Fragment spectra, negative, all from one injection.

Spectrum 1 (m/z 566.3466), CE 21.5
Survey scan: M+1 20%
strong (>30%): 281.249 [C18H33O2-] 506.325 [C25H49NO7P- (C2H4O2 lost)]
medium (5-30%): 56.260 69.553
Interpretation: Likely the lipid LPC 18:1 (C26H52NO7P, [M+HCOO]-). tR 3.2 min.

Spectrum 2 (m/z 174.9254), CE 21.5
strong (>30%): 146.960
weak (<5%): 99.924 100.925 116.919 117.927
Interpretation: Likely inorganic or metal-containing ion. The spectrum may be mixed. tR 3.2 min.

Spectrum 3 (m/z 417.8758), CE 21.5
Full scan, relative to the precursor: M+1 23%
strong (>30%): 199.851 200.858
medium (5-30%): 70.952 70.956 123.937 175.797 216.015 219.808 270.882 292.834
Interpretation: Likely inorganic or metal-containing ion. A better scan would help confirm this. tR 3.2 min.

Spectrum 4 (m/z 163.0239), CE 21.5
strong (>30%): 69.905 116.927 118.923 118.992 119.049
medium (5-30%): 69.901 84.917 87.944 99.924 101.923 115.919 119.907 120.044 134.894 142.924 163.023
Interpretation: Likely inorganic or metal-containing ion. The spectrum may be mixed. tR 3.2 min.

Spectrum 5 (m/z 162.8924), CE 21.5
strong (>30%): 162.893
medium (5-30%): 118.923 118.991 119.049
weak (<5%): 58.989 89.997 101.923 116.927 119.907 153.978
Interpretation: Likely inorganic or metal-containing ion. A better scan would help confirm this. The spectrum may be mixed. tR 3.2 min.

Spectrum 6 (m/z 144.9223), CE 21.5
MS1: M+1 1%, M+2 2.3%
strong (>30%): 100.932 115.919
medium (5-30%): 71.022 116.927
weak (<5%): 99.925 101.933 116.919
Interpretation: Likely inorganic or metal-containing ion. tR 3.2 min.

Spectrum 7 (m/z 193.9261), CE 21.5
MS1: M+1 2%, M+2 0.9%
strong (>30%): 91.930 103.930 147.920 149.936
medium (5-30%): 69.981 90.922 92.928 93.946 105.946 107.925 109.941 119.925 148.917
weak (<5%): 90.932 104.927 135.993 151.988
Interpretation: Likely inorganic or metal-containing ion. tR 3.2 min.

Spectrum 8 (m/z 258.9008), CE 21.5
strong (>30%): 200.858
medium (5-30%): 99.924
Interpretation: Likely inorganic or metal-containing ion. A better scan would help confirm this. tR 3.2 min.

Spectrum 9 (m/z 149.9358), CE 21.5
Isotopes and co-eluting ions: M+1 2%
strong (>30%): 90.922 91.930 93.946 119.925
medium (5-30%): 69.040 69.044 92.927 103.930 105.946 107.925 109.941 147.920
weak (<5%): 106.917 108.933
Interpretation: Likely inorganic or metal-containing ion. tR 3.2 min.

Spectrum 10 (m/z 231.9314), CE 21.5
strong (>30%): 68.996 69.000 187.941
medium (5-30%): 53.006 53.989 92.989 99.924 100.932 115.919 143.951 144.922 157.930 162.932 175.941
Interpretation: Likely inorganic or metal-containing ion. tR 3.2 min.

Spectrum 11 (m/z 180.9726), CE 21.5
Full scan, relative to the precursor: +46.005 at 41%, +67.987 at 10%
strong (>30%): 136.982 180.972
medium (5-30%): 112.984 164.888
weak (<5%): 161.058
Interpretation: Likely inorganic or metal-containing ion. tR 3.2 min.

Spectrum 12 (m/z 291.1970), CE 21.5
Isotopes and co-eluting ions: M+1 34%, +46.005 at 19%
strong (>30%): 171.102 [C9H15O3- (C9H12 lost)] 291.197 [C18H27O3- (precursor)]
weak (<5%): 166.012 258.875 279.309
Interpretation: Best ion formula, uncertain: C18H27O3-. Another ion of the same compound would help confirm this. tR 3.2 min.

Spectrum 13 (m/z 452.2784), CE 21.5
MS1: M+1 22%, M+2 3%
strong (>30%): 255.233 [C16H31O2- (C5H12NO5P lost)] 452.278 [C21H43NO7P- (precursor)]
medium (5-30%): 196.037 [C5H11NO5P-]
weak (<5%): 68.998 [C3HO2-]
Interpretation: Likely the lipid LPE 16:0 (C21H44NO7P, [M-H]-). tR 3.2 min.

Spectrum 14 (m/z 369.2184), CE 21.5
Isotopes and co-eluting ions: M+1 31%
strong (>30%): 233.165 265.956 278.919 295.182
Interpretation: Best ion formula, uncertain: C22H29N2O3-. A better scan would help confirm this. tR 3.2 min.

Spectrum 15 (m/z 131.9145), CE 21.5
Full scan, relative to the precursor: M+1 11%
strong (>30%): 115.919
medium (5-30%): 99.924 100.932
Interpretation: Likely inorganic or metal-containing ion. A better scan would help confirm this. tR 3.2 min.

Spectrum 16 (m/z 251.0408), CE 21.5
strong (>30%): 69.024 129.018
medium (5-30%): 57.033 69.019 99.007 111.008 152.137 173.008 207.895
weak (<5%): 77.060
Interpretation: Best ion formula, uncertain: C8H11O9-. Much of the strong signal is not assigned to this ion. tR 3.2 min.

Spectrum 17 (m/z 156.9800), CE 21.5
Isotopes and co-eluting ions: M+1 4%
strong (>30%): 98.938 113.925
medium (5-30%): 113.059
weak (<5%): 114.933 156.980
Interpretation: Likely inorganic or metal-containing ion. tR 3.3 min.

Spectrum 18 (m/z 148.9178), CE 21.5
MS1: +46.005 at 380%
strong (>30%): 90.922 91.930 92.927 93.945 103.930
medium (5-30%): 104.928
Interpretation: Likely inorganic or metal-containing ion. tR 3.3 min.

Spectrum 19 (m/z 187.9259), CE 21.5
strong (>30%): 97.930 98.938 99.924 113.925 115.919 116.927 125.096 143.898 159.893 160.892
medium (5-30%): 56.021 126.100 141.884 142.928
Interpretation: Likely inorganic or metal-containing ion. tR 3.3 min.

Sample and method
Source: Solanum lycopersicum
Instrument: Thermo Q Exactive Plus Orbitrap
Sample metadata: method: C30 reversed phase, negative mode; extract: isopropanol/chloroform/methanol lipid extraction; strain: Moneymaker; material: roots; treatment: hypoxia (48 h waterlogging)
Dataset: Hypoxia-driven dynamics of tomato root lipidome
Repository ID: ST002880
